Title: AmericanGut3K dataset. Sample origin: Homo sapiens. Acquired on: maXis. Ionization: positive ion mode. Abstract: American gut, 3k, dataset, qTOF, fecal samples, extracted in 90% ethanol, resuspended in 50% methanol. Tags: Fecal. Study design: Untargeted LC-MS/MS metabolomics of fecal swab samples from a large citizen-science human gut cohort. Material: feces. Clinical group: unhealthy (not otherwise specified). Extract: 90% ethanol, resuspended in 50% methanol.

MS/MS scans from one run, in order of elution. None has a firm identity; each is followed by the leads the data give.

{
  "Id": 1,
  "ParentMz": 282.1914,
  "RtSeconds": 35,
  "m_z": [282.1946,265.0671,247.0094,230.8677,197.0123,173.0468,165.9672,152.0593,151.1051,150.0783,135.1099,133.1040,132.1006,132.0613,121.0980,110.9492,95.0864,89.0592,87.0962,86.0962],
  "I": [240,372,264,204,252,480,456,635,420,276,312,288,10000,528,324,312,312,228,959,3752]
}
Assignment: Ion C12H28NO6+, likely [M+H]+ of C12H27NO6; structure open. This scan alone may not settle the call. Estimated probability 0.77.
Structure candidates for C12H27NO6 [M+H]+, most likely first: OCCOCCOCCOCCN(CCO)CCO, p=13%; OCCOCCNCCOCCOCCOCCO, p=5%; other, p=82%
Peak assignments: 86.0962: C5H12N+; 132.1006: C6H14NO2+

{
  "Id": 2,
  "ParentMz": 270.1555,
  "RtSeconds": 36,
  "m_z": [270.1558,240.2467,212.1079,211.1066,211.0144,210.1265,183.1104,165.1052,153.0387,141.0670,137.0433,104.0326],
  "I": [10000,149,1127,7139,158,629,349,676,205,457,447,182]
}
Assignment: Tentative composition C11H20N5O3+. This scan alone may not settle the call. Estimated probability 0.75.
Peak assignments: 211.1066: C10H15N2O3+ loss of CH5N3; 270.1558: C11H20N5O3+ precursor

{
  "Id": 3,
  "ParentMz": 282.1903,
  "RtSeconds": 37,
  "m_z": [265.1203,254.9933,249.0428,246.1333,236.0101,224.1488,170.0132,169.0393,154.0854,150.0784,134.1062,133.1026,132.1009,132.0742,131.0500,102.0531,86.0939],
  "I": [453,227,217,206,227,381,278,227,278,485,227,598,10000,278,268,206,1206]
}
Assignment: Ion C12H28NO6+, likely [M+H]+ of C12H27NO6; structure open. This scan alone may not settle the call. Estimated probability 0.78.
Structure candidates for C12H27NO6 [M+H]+, most likely first: OCCOCCOCCOCCN(CCO)CCO, p=13%; OCCOCCNCCOCCOCCOCCO, p=5%; other, p=82%
Peak assignments: 132.1009: C6H14NO2+
